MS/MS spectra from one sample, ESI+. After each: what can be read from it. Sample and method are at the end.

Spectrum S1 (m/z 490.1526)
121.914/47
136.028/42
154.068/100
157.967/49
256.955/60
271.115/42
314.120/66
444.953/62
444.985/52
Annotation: Best ion formula, uncertain: C24H28NO8S+. Much of the strong signal is not assigned to this ion. Eluted at 437 s. Collision energy 35.

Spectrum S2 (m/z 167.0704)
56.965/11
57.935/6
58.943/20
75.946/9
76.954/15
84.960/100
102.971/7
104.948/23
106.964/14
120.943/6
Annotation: Best ion formula, uncertain: C9H11O3+. Much of the strong signal is not assigned to this ion. The spectrum may be mixed. Eluted at 440 s. Collision energy 35.

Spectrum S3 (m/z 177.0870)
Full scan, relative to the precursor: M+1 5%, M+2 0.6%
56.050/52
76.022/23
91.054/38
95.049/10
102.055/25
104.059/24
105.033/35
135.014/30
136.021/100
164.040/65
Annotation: Best ion formula, uncertain: C6H13N2O4+. Much of the strong signal is not assigned to this ion. Eluted at 443 s. Collision energy 35.

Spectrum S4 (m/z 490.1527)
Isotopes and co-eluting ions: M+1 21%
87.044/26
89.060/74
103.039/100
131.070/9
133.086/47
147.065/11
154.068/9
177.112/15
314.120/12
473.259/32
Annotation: Precursor loses C6H8O6 to 314.120. Low-mass fragments fit 147.065 C6H11O4+, 133.086 C6H13O3+, 131.070 C6H11O3+, 103.039 C4H7O3+, 89.060 C4H9O2+, 87.044 C4H7O2+. Often a marker: 133.086 (polyethylene glycol unit), 89.060 (polyethylene glycol unit); isomers are possible. Eluted at 440 s. Collision energy 35.

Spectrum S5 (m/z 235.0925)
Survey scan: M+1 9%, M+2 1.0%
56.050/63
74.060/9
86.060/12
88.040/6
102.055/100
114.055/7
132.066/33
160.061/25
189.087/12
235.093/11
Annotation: [M+H]+ of C8H14N2O6, probably Ethylenediaminetriacetic acid, O=C(O)CNCCN(CC(=O)O)CC(=O)O. Class: Carboxylic acids and derivatives. Estimated probability 0.71. Eluted at 442 s. Collision energy 35.
Peak formulas, by exact mass: 235.093 = C8H15N2O6+ precursor; 189.087 = C7H13N2O4+ (CH2O2 lost); 160.061 = C6H10NO4+ (piece *CCN(CC(=O)O)CC(=O)O); 132.066 = C5H10NO3+; 114.055 = C5H8NO2+; 102.055 = C4H8NO2+ (piece *CCNCC(=O)O); 88.040 = C3H6NO2+; 86.060 = C4H8NO+; 74.060 = C3H8NO+; 56.050 = C3H6N+
Chance of each structure for C8H14N2O6 [M+H]+: 0.71 Ethylenediaminetriacetic acid, O=C(O)CNCCN(CC(=O)O)CC(=O)O; 0.29 something else

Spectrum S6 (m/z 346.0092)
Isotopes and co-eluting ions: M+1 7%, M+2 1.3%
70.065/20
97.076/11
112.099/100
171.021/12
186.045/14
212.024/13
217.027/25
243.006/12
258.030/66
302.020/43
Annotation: Precursor loses CO2 to 302.020. Low-mass fragments fit 97.076 C5H9N2+, 70.065 C4H8N+. Often a marker: 70.065 (proline immonium); isomers are possible. Eluted at 443 s. Collision energy 35.

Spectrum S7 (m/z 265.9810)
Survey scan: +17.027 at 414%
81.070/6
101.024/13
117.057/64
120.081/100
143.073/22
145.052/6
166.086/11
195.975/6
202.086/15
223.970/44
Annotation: Best ion formula, uncertain: C11H9BrNO2+. A better scan would help confirm this. Much of the strong signal is not assigned to this ion. Eluted at 445 s. Collision energy 35.

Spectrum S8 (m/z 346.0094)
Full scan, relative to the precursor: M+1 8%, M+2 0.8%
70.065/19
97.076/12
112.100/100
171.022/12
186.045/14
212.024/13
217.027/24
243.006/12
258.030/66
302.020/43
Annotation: Precursor loses CO2 to 302.020. Low-mass fragments fit 97.076 C5H9N2+, 70.065 C4H8N+. Often a marker: 70.065 (proline immonium); isomers are possible. Eluted at 436 s. Collision energy 35.

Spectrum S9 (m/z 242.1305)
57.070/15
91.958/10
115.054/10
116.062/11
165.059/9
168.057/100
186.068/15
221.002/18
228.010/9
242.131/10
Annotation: [M+H]+ of C13H20ClNO, probably threo-Dihydrobupropion, CC(NC(C)(C)C)C(O)c1cccc(Cl)c1. Estimated probability 0.89. Eluted at 448 s. Collision energy 35.
Peak formulas, by exact mass: 242.131 = C13H21ClNO+ precursor; 186.068 = C9H13ClNO+ (piece *NC(C)C(O)c1cccc(Cl)c1); 168.057 = C9H11ClN+ (C4H10O lost); 116.062 = C9H8+•; 115.054 = C9H7+; 57.070 = C4H9+ (piece *C(C)(C)C)
Chance of each structure for C13H20ClNO [M+H]+: 0.89 threo-Dihydrobupropion, CC(NC(C)(C)C)C(O)c1cccc(Cl)c1; 0.11 something else

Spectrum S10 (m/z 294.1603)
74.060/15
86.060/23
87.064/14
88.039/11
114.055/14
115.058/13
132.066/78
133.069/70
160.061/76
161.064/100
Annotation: Low-mass fragments fit 88.039 C3H6NO2+, 86.060 C4H8NO+, 74.060 C3H8NO+. The spectrum may be mixed. Eluted at 438 s. Collision energy 35.

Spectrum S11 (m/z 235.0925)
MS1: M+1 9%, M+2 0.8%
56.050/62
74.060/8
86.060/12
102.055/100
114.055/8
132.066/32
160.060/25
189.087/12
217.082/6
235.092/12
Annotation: [M+H]+ of C8H14N2O6, probably Ethylenediaminetriacetic acid, O=C(O)CNCCN(CC(=O)O)CC(=O)O. Estimated probability 0.71. Eluted at 445 s. Collision energy 35.
Peak formulas, by exact mass: 235.092 = C8H15N2O6+ precursor; 217.082 = C8H13N2O5+ (H2O lost); 189.087 = C7H13N2O4+ (CH2O2 lost); 160.060 = C6H10NO4+ (piece *CCN(CC(=O)O)CC(=O)O); 132.066 = C5H10NO3+; 114.055 = C5H8NO2+; 102.055 = C4H8NO2+ (piece *CCNCC(=O)O); 86.060 = C4H8NO+; 74.060 = C3H8NO+; 56.050 = C3H6N+
Chance of each structure for C8H14N2O6 [M+H]+: 0.71 Ethylenediaminetriacetic acid, O=C(O)CNCCN(CC(=O)O)CC(=O)O; 0.29 something else

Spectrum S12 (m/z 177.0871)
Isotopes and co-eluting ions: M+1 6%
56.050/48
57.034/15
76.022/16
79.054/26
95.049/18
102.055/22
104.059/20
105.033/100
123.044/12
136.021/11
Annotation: Best ion formula, uncertain: C6H13N2O4+. Much of the strong signal is not assigned to this ion. Eluted at 437 s. Collision energy 35.

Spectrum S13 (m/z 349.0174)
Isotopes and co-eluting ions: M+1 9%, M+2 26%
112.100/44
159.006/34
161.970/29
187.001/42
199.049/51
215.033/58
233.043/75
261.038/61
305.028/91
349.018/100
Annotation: Precursor loses CO2 to 305.028. Eluted at 450 s. Collision energy 35.

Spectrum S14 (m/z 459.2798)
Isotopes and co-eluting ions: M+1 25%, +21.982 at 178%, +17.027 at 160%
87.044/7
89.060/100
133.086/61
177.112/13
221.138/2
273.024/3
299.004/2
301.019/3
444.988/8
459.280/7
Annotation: [M+H]+ of C20H42O11, probably decaethylene glycol, OCCOCCOCCOCCOCCOCCOCCOCCOCCOCCO. Class: Organooxygen compounds. Estimated probability 0.90. Eluted at 443 s. Collision energy 35.
Peak formulas, by exact mass: 459.280 = C20H43O11+ precursor; 177.112 = C8H17O4+ (piece *CCOCCOCCOCCO); 133.086 = C6H13O3+ (piece *CCOCCOCCO); 89.060 = C4H9O2+ (piece *CCOCCO); 87.044 = C4H7O2+
Chance of each structure for C20H42O11 [M+H]+: 0.90 decaethylene glycol, OCCOCCOCCOCCOCCOCCOCCOCCOCCOCCO; 0.10 something else

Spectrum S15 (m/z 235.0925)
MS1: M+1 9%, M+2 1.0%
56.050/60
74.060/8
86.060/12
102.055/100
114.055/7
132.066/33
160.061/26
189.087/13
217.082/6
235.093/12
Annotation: [M+H]+ of C8H14N2O6, probably Ethylenediaminetriacetic acid, O=C(O)CNCCN(CC(=O)O)CC(=O)O. Class: Carboxylic acids and derivatives. Estimated probability 0.71. Eluted at 451 s. Collision energy 35.
Peak formulas, by exact mass: 235.093 = C8H15N2O6+ precursor; 217.082 = C8H13N2O5+ (H2O lost); 189.087 = C7H13N2O4+ (CH2O2 lost); 160.061 = C6H10NO4+ (piece *CCN(CC(=O)O)CC(=O)O); 132.066 = C5H10NO3+; 114.055 = C5H8NO2+; 102.055 = C4H8NO2+ (piece *CCNCC(=O)O); 86.060 = C4H8NO+; 74.060 = C3H8NO+; 56.050 = C3H6N+
Chance of each structure for C8H14N2O6 [M+H]+: 0.71 Ethylenediaminetriacetic acid, O=C(O)CNCCN(CC(=O)O)CC(=O)O; 0.29 something else

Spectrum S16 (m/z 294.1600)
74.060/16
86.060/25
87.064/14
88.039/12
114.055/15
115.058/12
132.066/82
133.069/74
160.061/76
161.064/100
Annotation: Low-mass fragments fit 132.066 C5H10NO3+, 114.055 C5H8NO2+, 88.039 C3H6NO2+, 86.060 C4H8NO+, 74.060 C3H8NO+. The spectrum may be mixed. Eluted at 441 s. Collision energy 35.

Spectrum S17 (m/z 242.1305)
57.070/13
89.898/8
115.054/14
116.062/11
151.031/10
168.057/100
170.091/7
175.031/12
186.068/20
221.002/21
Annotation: [M+H]+ of C13H20ClNO, probably threo-Dihydrobupropion, CC(NC(C)(C)C)C(O)c1cccc(Cl)c1. Class: Benzene and substituted derivatives. Estimated probability 0.90. Eluted at 451 s. Collision energy 35.
Peak formulas, by exact mass: 186.068 = C9H13ClNO+ (piece *NC(C)C(O)c1cccc(Cl)c1); 168.057 = C9H11ClN+ (C4H10O lost); 116.062 = C9H8+•; 115.054 = C9H7+; 57.070 = C4H9+ (piece *C(C)(C)C)
Chance of each structure for C13H20ClNO [M+H]+: 0.90 threo-Dihydrobupropion, CC(NC(C)(C)C)C(O)c1cccc(Cl)c1; 0.10 something else

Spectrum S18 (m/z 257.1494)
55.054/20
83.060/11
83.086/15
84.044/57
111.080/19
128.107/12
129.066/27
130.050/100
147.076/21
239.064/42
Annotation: C12H21N2O4+; most likely C12H20N2O4 as [M+H]+. No structure assigned. Class: Carboxylic acids and derivatives. Estimated probability 0.71. The spectrum may be mixed. Eluted at 453 s. Collision energy 35.
Peak formulas, by exact mass: 147.076 = C5H11N2O3+; 130.050 = C5H8NO3+; 129.066 = C5H9N2O2+; 128.107 = C7H14NO+; 111.080 = C7H11O+; 84.044 = C4H6NO+; 83.086 = C6H11+; 83.060 = C4H7N2+; 55.054 = C4H7+
Chance of each structure for C12H20N2O4 [M+H]+: 0.17 N(2)-[(2E)-3-methylhex-2-enoyl]-glutamine, CCCC(C)=CC(=O)NC(CCC(N)=O)C(=O)O; 0.06 5-amino-2-(hept-2-enoylamino)-5-oxopentanoic acid, CCCCC=CC(=O)NC(CCC(N)=O)C(=O)O (in silico); 0.77 something else

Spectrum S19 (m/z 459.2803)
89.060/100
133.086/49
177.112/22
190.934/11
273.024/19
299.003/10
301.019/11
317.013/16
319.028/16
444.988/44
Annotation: [M+H]+ of C20H42O11; best candidate, uncertain: decaethylene glycol, OCCOCCOCCOCCOCCOCCOCCOCCOCCOCCO. Class: Organooxygen compounds. Estimated probability 0.70. The spectrum may be mixed. Eluted at 446 s. Collision energy 35.
Peak formulas, by exact mass: 177.112 = C8H17O4+; 133.086 = C6H13O3+; 89.060 = C4H9O2+
Chance of each structure for C20H42O11 [M+H]+: 0.70 decaethylene glycol, OCCOCCOCCOCCOCCOCCOCCOCCOCCOCCO; 0.30 something else

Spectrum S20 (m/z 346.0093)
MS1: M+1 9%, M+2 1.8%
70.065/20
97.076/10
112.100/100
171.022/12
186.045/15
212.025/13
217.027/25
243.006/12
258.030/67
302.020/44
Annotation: Precursor loses CO2 to 302.020. Low-mass fragments fit 97.076 C5H9N2+, 70.065 C4H8N+. Often a marker: 70.065 (proline immonium); isomers are possible. Eluted at 446 s. Collision energy 35.

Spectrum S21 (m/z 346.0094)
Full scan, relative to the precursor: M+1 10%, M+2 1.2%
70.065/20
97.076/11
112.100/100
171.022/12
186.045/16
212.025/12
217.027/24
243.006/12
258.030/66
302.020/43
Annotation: Precursor loses CO2 to 302.020. Low-mass fragments fit 97.076 C5H9N2+, 70.065 C4H8N+. Often a marker: 70.065 (proline immonium); isomers are possible. Eluted at 453 s. Collision energy 35.

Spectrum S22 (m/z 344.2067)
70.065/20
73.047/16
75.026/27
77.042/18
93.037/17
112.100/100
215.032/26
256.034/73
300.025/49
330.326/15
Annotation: Composition C17H30NO6+; not identified further. A better scan would help confirm this. Much of the strong signal is not assigned to this ion. The spectrum may be mixed. Eluted at 439 s. Collision energy 35.

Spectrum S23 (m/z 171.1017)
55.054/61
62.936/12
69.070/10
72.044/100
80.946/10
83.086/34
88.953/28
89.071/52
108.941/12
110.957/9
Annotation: C9H15O3+; most likely C9H14O3 as [M+H]+. No structure assigned. Much of the strong signal is not assigned to this ion. The spectrum may be mixed. Eluted at 455 s. Collision energy 35.

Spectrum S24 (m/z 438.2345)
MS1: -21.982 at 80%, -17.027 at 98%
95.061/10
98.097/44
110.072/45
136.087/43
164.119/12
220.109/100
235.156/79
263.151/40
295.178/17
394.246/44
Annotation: Precursor loses C8H13NO5 to 235.156. Low-mass fragments fit 164.119 C9H14N3+, 136.087 C7H10N3+, 110.072 C5H8N3+, 98.097 C6H12N+, 95.061 C5H7N2+. Often a marker: 110.072 (histidine immonium); isomers are possible. Eluted at 450 s. Collision energy 35.

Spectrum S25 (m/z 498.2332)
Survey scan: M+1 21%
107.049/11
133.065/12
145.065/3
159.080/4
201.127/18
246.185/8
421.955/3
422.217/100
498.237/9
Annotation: C24H36NO10+; most likely C24H35NO10 as [M+H]+. No structure assigned. Estimated probability 0.70. Eluted at 440 s. Collision energy 35.
Peak formulas, by exact mass: 498.237 = C24H36NO10+ precursor; 422.217 = C22H32NO7+ (C2H4O3 lost); 246.185 = C16H24NO+; 201.127 = C14H17O+; 133.065 = C9H9O+; 107.049 = C7H7O+

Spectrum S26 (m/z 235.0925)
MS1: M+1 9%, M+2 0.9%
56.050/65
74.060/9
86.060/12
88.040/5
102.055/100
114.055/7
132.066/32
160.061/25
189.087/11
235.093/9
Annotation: [M+H]+ of C8H14N2O6, probably Ethylenediaminetriacetic acid, O=C(O)CNCCN(CC(=O)O)CC(=O)O. Class: Carboxylic acids and derivatives. Estimated probability 0.71. Eluted at 438 s. Collision energy 35.
Peak formulas, by exact mass: 235.093 = C8H15N2O6+ precursor; 189.087 = C7H13N2O4+ (CH2O2 lost); 160.061 = C6H10NO4+ (piece *CCN(CC(=O)O)CC(=O)O); 132.066 = C5H10NO3+; 114.055 = C5H8NO2+; 102.055 = C4H8NO2+ (piece *CCNCC(=O)O); 88.040 = C3H6NO2+; 86.060 = C4H8NO+; 74.060 = C3H8NO+; 56.050 = C3H6N+
Chance of each structure for C8H14N2O6 [M+H]+: 0.71 Ethylenediaminetriacetic acid, O=C(O)CNCCN(CC(=O)O)CC(=O)O; 0.29 something else

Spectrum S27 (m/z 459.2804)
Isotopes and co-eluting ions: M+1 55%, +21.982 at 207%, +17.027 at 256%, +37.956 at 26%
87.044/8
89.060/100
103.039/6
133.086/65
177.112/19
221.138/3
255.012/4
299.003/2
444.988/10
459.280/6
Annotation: Low-mass fragments fit 133.086 C6H13O3+, 103.039 C4H7O3+, 89.060 C4H9O2+, 87.044 C4H7O2+. Often a marker: 133.086 (polyethylene glycol unit), 89.060 (polyethylene glycol unit); isomers are possible. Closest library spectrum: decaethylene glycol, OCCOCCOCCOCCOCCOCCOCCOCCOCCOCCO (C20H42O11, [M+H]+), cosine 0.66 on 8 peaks; too weak to name it. Eluted at 437 s. Collision energy 35.

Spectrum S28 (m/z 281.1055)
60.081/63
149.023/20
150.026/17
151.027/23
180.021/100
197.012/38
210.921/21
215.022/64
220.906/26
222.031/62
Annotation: Precursor loses C3H9N to 222.031. Low-mass fragments fit 60.081 C3H10N+. Eluted at 442 s. Collision energy 35.

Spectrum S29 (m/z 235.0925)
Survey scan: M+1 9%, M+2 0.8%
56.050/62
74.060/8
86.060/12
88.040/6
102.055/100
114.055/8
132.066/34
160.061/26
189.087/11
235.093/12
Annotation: [M+H]+ of C8H14N2O6, probably Ethylenediaminetriacetic acid, O=C(O)CNCCN(CC(=O)O)CC(=O)O. Class: Carboxylic acids and derivatives. Estimated probability 0.71. Eluted at 454 s. Collision energy 35.
Peak formulas, by exact mass: 235.093 = C8H15N2O6+ precursor; 189.087 = C7H13N2O4+ (CH2O2 lost); 160.061 = C6H10NO4+ (piece *CCN(CC(=O)O)CC(=O)O); 132.066 = C5H10NO3+; 114.055 = C5H8NO2+; 102.055 = C4H8NO2+ (piece *CCNCC(=O)O); 88.040 = C3H6NO2+; 86.060 = C4H8NO+; 74.060 = C3H8NO+; 56.050 = C3H6N+
Chance of each structure for C8H14N2O6 [M+H]+: 0.71 Ethylenediaminetriacetic acid, O=C(O)CNCCN(CC(=O)O)CC(=O)O; 0.29 something else

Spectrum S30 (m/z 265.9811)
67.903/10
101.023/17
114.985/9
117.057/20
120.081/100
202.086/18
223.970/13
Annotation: Best ion formula, uncertain: C11H9BrNO2+. A better scan would help confirm this. Much of the strong signal is not assigned to this ion. Eluted at 449 s. Collision energy 35.

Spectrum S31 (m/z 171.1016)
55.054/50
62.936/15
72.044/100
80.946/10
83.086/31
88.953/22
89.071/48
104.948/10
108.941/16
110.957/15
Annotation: C9H15O3+; most likely C9H14O3 as [M+H]+. No structure assigned. Much of the strong signal is not assigned to this ion. The spectrum may be mixed. Eluted at 452 s. Collision energy 35.

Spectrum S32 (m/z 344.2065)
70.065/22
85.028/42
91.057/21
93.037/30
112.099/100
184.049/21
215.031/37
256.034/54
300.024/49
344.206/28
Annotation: Composition C17H30NO6+; not identified further. A better scan would help confirm this. Much of the strong signal is not assigned to this ion. The spectrum may be mixed. Eluted at 436 s. Collision energy 35.

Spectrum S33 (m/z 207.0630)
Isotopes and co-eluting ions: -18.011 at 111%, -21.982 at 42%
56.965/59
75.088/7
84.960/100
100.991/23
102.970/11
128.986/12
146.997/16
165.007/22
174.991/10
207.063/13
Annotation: Best ion formula, uncertain: C9H12NaO4+. The call may need more than this one scan. Much of the strong signal is not assigned to this ion. Eluted at 436 s. Collision energy 35.

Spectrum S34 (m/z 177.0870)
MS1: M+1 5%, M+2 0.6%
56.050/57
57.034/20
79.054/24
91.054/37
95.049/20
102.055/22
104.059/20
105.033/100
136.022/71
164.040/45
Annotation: Best ion formula, uncertain: C6H13N2O4+. Much of the strong signal is not assigned to this ion. Eluted at 441 s. Collision energy 35.

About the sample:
Acquired on: Thermo Orbitrap ID-X tribrid
Sample metadata: run type: pooled QC; chromatography: Reversed phase; Thermo Accucore C18 (100 2.1mm, 2.6um); material: Blood (plasma)
Project: Metabolomics of COVID patients
Accession: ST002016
